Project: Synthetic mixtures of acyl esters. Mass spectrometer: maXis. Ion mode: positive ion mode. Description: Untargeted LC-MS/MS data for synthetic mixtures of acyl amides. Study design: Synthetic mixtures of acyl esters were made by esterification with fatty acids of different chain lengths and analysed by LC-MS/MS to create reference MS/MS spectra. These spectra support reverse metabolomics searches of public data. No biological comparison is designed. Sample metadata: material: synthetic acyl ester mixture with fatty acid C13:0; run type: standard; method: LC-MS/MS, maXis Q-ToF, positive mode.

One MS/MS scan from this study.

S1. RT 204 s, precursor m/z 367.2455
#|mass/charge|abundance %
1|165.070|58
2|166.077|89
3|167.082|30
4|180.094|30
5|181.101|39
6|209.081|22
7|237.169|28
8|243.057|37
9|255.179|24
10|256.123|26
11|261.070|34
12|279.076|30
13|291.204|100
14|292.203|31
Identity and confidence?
By mass alone: 165.070 C13H9+.
